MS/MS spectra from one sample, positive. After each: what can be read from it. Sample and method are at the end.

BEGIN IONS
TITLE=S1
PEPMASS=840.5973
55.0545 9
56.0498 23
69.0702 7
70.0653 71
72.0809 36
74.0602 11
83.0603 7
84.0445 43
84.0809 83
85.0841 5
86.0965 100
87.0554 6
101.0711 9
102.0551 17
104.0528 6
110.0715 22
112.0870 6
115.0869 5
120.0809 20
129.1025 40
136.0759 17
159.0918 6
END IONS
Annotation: Fragments with one fitting formula: 159.0918 C10H11N2+, 136.0759 C8H10NO+, 129.1025 C6H13N2O+, 120.0809 C8H10N+, 115.0869 C5H11N2O+, 112.0870 C5H10N3+, 110.0715 C5H8N3+, 102.0551 C4H8NO2+, 101.0711 C4H9N2O+, 87.0554 C3H7N2O+, 86.0965 C5H12N+, 84.0809 C5H10N+, 84.0445 C4H6NO+, 83.0603 C4H7N2+, 74.0602 C3H8NO+, 72.0809 C4H10N+, 70.0653 C4H8N+, 69.0702 C5H9+, 56.0498 C3H6N+, 55.0545 C4H7+. No formula scored well. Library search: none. Observed at 310 s.

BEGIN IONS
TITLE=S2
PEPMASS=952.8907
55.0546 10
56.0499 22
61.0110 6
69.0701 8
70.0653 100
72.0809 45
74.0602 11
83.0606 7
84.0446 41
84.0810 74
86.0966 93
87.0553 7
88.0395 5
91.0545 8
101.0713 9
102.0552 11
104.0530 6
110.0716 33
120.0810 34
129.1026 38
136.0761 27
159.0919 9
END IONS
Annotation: Fragments with one fitting formula: 159.0919 C10H11N2+, 136.0761 C8H10NO+, 129.1026 C6H13N2O+, 120.0810 C8H10N+, 110.0716 C5H8N3+, 102.0552 C4H8NO2+, 101.0713 C4H9N2O+, 91.0545 C7H7+, 88.0395 C3H6NO2+, 87.0553 C3H7N2O+, 86.0966 C5H12N+, 84.0810 C5H10N+, 84.0446 C4H6NO+, 83.0606 C4H7N2+, 74.0602 C3H8NO+, 72.0809 C4H10N+, 70.0653 C4H8N+, 69.0701 C5H9+, 56.0499 C3H6N+, 55.0546 C4H7+. No formula scored well. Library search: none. Observed at 311 s.

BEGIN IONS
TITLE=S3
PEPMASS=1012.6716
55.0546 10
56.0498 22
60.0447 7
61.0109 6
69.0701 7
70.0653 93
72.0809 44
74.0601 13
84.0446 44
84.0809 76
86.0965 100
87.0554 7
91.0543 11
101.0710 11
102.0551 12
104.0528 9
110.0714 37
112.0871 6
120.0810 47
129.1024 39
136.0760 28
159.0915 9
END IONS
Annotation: Fragments with one fitting formula: 159.0915 C10H11N2+, 136.0760 C8H10NO+, 129.1024 C6H13N2O+, 120.0810 C8H10N+, 112.0871 C5H10N3+, 110.0714 C5H8N3+, 102.0551 C4H8NO2+, 101.0710 C4H9N2O+, 91.0543 C7H7+, 87.0554 C3H7N2O+, 86.0965 C5H12N+, 84.0809 C5H10N+, 84.0446 C4H6NO+, 74.0601 C3H8NO+, 72.0809 C4H10N+, 70.0653 C4H8N+, 69.0701 C5H9+, 60.0447 C2H6NO+, 56.0498 C3H6N+, 55.0546 C4H7+. No formula scored well. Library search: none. Observed at 318 s.

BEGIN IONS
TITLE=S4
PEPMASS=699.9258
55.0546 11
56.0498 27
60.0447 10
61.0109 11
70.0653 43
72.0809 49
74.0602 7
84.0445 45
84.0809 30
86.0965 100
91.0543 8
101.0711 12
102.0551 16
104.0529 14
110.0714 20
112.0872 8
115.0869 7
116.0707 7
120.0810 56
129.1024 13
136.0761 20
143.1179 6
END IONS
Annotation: Fragments with one fitting formula: 136.0761 C8H10NO+, 129.1024 C6H13N2O+, 120.0810 C8H10N+, 116.0707 C5H10NO2+, 115.0869 C5H11N2O+, 112.0872 C5H10N3+, 110.0714 C5H8N3+, 102.0551 C4H8NO2+, 101.0711 C4H9N2O+, 91.0543 C7H7+, 86.0965 C5H12N+, 84.0809 C5H10N+, 84.0445 C4H6NO+, 74.0602 C3H8NO+, 72.0809 C4H10N+, 70.0653 C4H8N+, 60.0447 C2H6NO+, 56.0498 C3H6N+, 55.0546 C4H7+. No formula scored well. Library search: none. Observed at 313 s.

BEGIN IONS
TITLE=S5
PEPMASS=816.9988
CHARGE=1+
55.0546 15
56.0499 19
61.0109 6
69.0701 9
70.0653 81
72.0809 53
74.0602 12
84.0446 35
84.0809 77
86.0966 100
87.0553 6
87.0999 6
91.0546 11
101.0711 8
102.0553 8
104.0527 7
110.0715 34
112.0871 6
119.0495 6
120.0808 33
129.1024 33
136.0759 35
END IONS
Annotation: Fragments with one fitting formula: 136.0759 C8H10NO+, 129.1024 C6H13N2O+, 120.0808 C8H10N+, 112.0871 C5H10N3+, 110.0715 C5H8N3+, 102.0553 C4H8NO2+, 101.0711 C4H9N2O+, 91.0546 C7H7+, 87.0553 C3H7N2O+, 86.0966 C5H12N+, 84.0809 C5H10N+, 84.0446 C4H6NO+, 74.0602 C3H8NO+, 72.0809 C4H10N+, 70.0653 C4H8N+, 69.0701 C5H9+, 56.0499 C3H6N+, 55.0546 C4H7+. No formula scored well. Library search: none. Observed at 315 s.

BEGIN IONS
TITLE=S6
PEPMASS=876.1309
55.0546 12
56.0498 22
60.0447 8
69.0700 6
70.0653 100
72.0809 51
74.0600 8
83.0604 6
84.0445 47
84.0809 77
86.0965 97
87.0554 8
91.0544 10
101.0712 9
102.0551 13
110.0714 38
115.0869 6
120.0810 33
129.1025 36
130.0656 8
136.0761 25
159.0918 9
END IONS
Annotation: Fragments with one fitting formula: 159.0918 C10H11N2+, 136.0761 C8H10NO+, 130.0656 C9H8N+, 129.1025 C6H13N2O+, 120.0810 C8H10N+, 115.0869 C5H11N2O+, 110.0714 C5H8N3+, 102.0551 C4H8NO2+, 101.0712 C4H9N2O+, 91.0544 C7H7+, 87.0554 C3H7N2O+, 86.0965 C5H12N+, 84.0809 C5H10N+, 84.0445 C4H6NO+, 83.0604 C4H7N2+, 74.0600 C3H8NO+, 72.0809 C4H10N+, 70.0653 C4H8N+, 69.0700 C5H9+, 60.0447 C2H6NO+, 56.0498 C3H6N+, 55.0546 C4H7+. No formula scored well. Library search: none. Observed at 310 s.

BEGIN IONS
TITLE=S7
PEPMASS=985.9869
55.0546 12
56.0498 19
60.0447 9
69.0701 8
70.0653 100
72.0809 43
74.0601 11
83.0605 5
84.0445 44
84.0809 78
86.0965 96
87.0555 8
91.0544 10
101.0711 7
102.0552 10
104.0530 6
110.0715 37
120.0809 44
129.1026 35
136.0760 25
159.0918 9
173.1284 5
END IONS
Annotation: Fragments with one fitting formula: 159.0918 C10H11N2+, 136.0760 C8H10NO+, 129.1026 C6H13N2O+, 120.0809 C8H10N+, 110.0715 C5H8N3+, 102.0552 C4H8NO2+, 101.0711 C4H9N2O+, 91.0544 C7H7+, 87.0555 C3H7N2O+, 86.0965 C5H12N+, 84.0809 C5H10N+, 84.0445 C4H6NO+, 83.0605 C4H7N2+, 74.0601 C3H8NO+, 72.0809 C4H10N+, 70.0653 C4H8N+, 69.0701 C5H9+, 60.0447 C2H6NO+, 56.0498 C3H6N+, 55.0546 C4H7+. No formula scored well. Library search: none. Observed at 319 s.

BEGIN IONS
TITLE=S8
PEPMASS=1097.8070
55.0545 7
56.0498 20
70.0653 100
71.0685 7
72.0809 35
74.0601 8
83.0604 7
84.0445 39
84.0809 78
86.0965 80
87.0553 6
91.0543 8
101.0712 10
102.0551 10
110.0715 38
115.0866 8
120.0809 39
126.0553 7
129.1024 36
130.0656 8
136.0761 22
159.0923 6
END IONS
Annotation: Fragments with one fitting formula: 159.0923 C10H11N2+, 136.0761 C8H10NO+, 130.0656 C9H8N+, 129.1024 C6H13N2O+, 126.0553 C6H8NO2+, 120.0809 C8H10N+, 115.0866 C5H11N2O+, 110.0715 C5H8N3+, 102.0551 C4H8NO2+, 101.0712 C4H9N2O+, 91.0543 C7H7+, 87.0553 C3H7N2O+, 86.0965 C5H12N+, 84.0809 C5H10N+, 84.0445 C4H6NO+, 83.0604 C4H7N2+, 74.0601 C3H8NO+, 72.0809 C4H10N+, 70.0653 C4H8N+, 56.0498 C3H6N+, 55.0545 C4H7+. No formula scored well. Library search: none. Observed at 311 s.

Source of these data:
Organism: Mus musculus
Acquired on: Q Exactive
Study: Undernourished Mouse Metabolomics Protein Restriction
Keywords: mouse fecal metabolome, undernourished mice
